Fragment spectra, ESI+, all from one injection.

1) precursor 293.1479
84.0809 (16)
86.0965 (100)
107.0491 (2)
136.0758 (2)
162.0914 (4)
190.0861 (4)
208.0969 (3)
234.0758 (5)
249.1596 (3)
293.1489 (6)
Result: C15H21N2O4+; most likely C15H20N2O4 as [M+H]+. No structure assigned. (p = 0.74). Eluted at 0.7 min.
Peaks:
  m/z 293.1489 C15H21N2O4+ (precursor)
  m/z 234.0758 C12H12NO4+ (C3H9N lost)
  m/z 162.0914 C10H12NO+
  m/z 86.0965 C5H12N+
  m/z 84.0809 C5H10N+

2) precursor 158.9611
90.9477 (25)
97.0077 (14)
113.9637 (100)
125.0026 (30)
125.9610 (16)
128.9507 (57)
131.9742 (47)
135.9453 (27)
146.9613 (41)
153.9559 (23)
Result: Likely inorganic or metal-containing ion. (p = 0.80). Eluted at 0.7 min.

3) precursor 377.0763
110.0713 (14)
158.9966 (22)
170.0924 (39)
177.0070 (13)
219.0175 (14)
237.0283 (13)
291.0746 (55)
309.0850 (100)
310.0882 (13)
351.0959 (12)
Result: Tentative formulas, best first: C12H17N4O8S+ (score 0.37, explains 88%). Precursor loses C3H2O3 to 291.0746. Eluted at 0.7 min.

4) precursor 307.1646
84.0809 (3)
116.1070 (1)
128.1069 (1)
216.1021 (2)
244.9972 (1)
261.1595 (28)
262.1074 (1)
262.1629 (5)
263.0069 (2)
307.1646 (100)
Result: Ion formula probably C16H23N2O4+. This scan alone may not settle the call. (p = 0.63). Eluted at 0.7 min.
Peaks:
  m/z 307.1646 C16H23N2O4+ (precursor)
  m/z 261.1595 C15H21N2O2+ (CH2O2 lost)
  m/z 216.1021 C13H14NO2+ (C3H9NO2 lost)
  m/z 128.1069 C7H14NO+
  m/z 84.0809 C5H10N+

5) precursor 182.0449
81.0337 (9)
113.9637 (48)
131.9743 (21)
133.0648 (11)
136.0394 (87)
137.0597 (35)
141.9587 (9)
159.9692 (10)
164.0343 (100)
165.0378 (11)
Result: [M+H]+ of C8H7NO4; probably DIBOA, O=C1C(O)Oc2ccccc2N1O or a near isomer. (p = 0.74). Eluted at 0.7 min.
Peaks:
  m/z 164.0343 C8H6NO3+ (H2O lost)
  m/z 136.0394 C7H6NO2+ (CH2O2 lost)
  m/z 81.0337 C5H5O+
Structure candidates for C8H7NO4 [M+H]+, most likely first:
  DIBOA, O=C1C(O)Oc2ccccc2N1O 0.45
  O=C1Nc2ccc(O)cc2OC1O 0.04
  other 0.51

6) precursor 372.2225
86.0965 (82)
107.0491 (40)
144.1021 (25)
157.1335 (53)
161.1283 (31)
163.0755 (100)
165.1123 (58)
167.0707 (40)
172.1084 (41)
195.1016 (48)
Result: Tentative formulas, best first: C15H34NO9+ (score 0.25, explains 62%). Low-mass fragments fit 144.1021 C7H14NO2+, 86.0965 C5H12N+. Often a marker: 86.0965 (leucine or isoleucine immonium); isomers are possible. Eluted at 0.7 min.

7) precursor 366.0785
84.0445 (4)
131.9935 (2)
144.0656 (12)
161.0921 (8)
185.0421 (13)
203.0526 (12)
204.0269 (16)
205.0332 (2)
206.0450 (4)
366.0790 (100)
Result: C14H17NNaO9+; most likely C14H17NO9 as [M+Na]+. No structure assigned. This scan alone may not settle the call. (p = 0.90). Eluted at 0.7 min.
Peaks:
  m/z 366.0790 C14H17NNaO9+ (precursor)
  m/z 206.0450 C10H8NO4+
  m/z 204.0269 C8H7NNaO4+
  m/z 203.0526 C6H12NaO6+
  m/z 185.0421 C6H10NaO5+
  m/z 144.0656 C6H10NO3+
  m/z 131.9935 C3H2NO5+
  m/z 84.0445 C4H6NO+

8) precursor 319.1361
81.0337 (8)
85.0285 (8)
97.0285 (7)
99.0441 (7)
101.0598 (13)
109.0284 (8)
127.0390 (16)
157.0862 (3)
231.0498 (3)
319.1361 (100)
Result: C12H24NaO8+; most likely C12H24O8 as [M+Na]+. No structure assigned. This scan alone may not settle the call. (p = 0.82). Eluted at 0.7 min.
Peaks:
  m/z 319.1361 C12H24NaO8+ (precursor)
  m/z 157.0862 C8H13O3+
  m/z 127.0390 C6H7O3+
  m/z 109.0284 C6H5O2+
  m/z 101.0598 C5H9O2+
  m/z 99.0441 C5H7O2+
  m/z 97.0285 C5H5O2+
  m/z 85.0285 C4H5O2+
  m/z 81.0337 C5H5O+

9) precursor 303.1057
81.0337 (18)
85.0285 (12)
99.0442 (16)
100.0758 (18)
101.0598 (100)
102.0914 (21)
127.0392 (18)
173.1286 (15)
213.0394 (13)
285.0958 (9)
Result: Ion formula probably C13H19O8+. This ion alone may not settle the call. (p = 0.67). Eluted at 0.7 min.
Peaks:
  m/z 285.0958 C13H17O7+ (H2O lost)
  m/z 213.0394 C9H9O6+ (C4H10O2 lost)
  m/z 127.0392 C6H7O3+
  m/z 101.0598 C5H9O2+
  m/z 99.0442 C5H7O2+
  m/z 85.0285 C4H5O2+
  m/z 81.0337 C5H5O+

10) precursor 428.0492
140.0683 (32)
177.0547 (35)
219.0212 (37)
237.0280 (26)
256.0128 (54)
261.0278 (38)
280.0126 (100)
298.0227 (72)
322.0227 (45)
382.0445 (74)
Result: Likely metal adduct ion. (p = 0.63). Eluted at 0.7 min.

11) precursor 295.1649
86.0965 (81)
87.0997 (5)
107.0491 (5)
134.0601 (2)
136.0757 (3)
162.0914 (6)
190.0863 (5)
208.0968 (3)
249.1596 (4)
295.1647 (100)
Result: Tentatively Ile-Tyr, CCC(C)C(N)C(=O)NC(Cc1ccc(O)cc1)C(=O)O or a related isomer (C15H22N2O4, [M+H]+). (p = 0.53). Eluted at 0.8 min.
Peaks:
  m/z 295.1647 C15H23N2O4+ (precursor)
  m/z 249.1596 C14H21N2O2+ (CH2O2 lost)
  m/z 208.0968 C11H14NO3+ (C4H9NO lost)
  m/z 190.0863 C11H12NO2+
  m/z 162.0914 C10H12NO+
  m/z 107.0491 C7H7O+
  m/z 86.0965 C5H12N+
Structure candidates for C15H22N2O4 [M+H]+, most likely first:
  H-Leu-Tyr-OH, CC(C)CC(N)C(=O)NC(Cc1ccc(O)cc1)C(=O)O 0.15
  Ile-Tyr, CCC(C)C(N)C(=O)NC(Cc1ccc(O)cc1)C(=O)O 0.05
  other 0.80

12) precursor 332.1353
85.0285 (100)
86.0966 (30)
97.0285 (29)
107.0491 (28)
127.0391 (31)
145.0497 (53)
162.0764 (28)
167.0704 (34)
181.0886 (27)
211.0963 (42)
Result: Ion formula probably C14H22NO8+. (p = 0.59). Eluted at 0.8 min.
Peaks:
  m/z 211.0963 C11H15O4+
  m/z 181.0886 C13H11N+•
  m/z 167.0704 C9H11O3+
  m/z 162.0764 C6H12NO4+
  m/z 145.0497 C6H9O4+
  m/z 127.0391 C6H7O3+
  m/z 107.0491 C7H7O+
  m/z 97.0285 C5H5O2+
  m/z 86.0966 C5H12N+
  m/z 85.0285 C4H5O2+
Structure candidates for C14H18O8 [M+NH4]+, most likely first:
  COC(=O)c1ccc(OC2OC(CO)C(O)C(O)C2O)cc1 0.13
  COC(=O)CC1OC(Oc2ccc(O)cc2)C(O)C(O)C1O 0.05
  other 0.82

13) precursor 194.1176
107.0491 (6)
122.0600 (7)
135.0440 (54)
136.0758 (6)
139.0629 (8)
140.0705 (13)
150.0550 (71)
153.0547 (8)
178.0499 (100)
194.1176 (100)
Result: Ion formula C11H16NO2+; adduct and structure open. (p = 0.98). Eluted at 0.8 min.
Peaks:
  m/z 194.1176 C11H16NO2+ (precursor)
  m/z 150.0550 C8H8NO2+ (C3H8 lost)
  m/z 140.0705 C7H10NO2+ (C4H6 lost)
  m/z 136.0758 C8H10NO+ (C3H6O lost)
  m/z 135.0440 C8H7O2+ (C3H9N lost)
  m/z 122.0600 C7H8NO+ (C4H8O lost)
  m/z 107.0491 C7H7O+ (C4H9NO lost)

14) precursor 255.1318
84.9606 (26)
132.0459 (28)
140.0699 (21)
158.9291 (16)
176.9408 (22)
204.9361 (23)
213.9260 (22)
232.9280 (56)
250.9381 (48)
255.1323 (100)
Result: Ion formula probably C10H20N2NaO4+. This ion alone may not settle the call. Some main peaks are unassigned, so the spectrum may be mixed. Eluted at 0.8 min.

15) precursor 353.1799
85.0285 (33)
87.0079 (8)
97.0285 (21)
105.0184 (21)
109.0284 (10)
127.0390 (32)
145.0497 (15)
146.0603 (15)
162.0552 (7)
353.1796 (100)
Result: C14H26N4NaO5+; most likely C14H26N4O5 as [M+Na]+. No structure assigned. This ion alone may not settle the call. (p = 0.77). Eluted at 0.8 min.
Peaks:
  m/z 353.1796 C14H26N4NaO5+ (precursor)
  m/z 162.0552 C9H8NO2+
  m/z 146.0603 C9H8NO+
  m/z 145.0497 C6H9O4+
  m/z 127.0390 C6H7O3+
  m/z 109.0284 C6H5O2+
  m/z 105.0184 C3H5O4+
  m/z 97.0285 C5H5O2+
  m/z 87.0079 C3H3O3+
  m/z 85.0285 C4H5O2+

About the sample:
Species: Zea mays with Bacillus subtilis
Acquired on: Q-Exactive
Preparation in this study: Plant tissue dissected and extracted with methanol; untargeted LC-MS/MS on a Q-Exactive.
Material: corn plant tissue
Extract: methanol
Treatment: Bacillus subtilis inoculation
Data set: Corn-Bacillus Interaction V
Keywords: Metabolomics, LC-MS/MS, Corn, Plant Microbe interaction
